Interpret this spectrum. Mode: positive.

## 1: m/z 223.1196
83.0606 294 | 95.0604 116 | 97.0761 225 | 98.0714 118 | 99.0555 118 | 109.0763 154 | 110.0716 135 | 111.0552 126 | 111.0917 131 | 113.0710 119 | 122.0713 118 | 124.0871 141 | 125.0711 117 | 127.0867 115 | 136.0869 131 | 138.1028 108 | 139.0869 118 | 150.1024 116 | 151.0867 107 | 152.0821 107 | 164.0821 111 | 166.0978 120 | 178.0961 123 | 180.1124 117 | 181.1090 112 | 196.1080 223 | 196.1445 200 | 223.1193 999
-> Mass differences fit HCN to 196.1080, C2H2O to 181.1090. Formula candidates: C10H15N4O2+, score 0.87. If C10H15N4O2+: main product ions: 196.1080 C9H14N3O2+, 181.1090 C8H13N4O+, 166.0978 C8H12N3O+, 164.0821 C8H10N3O+, 152.0821 C7H10N3O+, 151.0867 C8H11N2O+, 150.1024 C8H12N3+, 139.0869 C7H11N2O+, 138.1028 C7H12N3+, 136.0869 C7H10N3+, 127.0867 C6H11N2O+, 125.0711 C6H9N2O+, 124.0871 C6H10N3+, 122.0713 C6H8N3+, 113.0710 C5H9N2O+, 111.0917 C6H11N2+, 111.0552 C5H7N2O+, 110.0716 C5H8N3+, 109.0763 C6H9N2+, 99.0555 C4H7N2O+, 98.0714 C4H8N3+, 97.0761 C5H9N2+, 95.0604 C5H7N2+, 83.0606 C4H7N2+. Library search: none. It comes off at 29 s.

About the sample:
MS platform: Q Exactive
Study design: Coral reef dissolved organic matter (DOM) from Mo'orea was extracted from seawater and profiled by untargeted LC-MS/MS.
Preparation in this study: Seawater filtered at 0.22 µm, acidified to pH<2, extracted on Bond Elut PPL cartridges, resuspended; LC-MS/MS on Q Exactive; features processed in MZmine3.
Run type: standard
Method: Q Exactive LC-MS/MS, PPL extract
Study: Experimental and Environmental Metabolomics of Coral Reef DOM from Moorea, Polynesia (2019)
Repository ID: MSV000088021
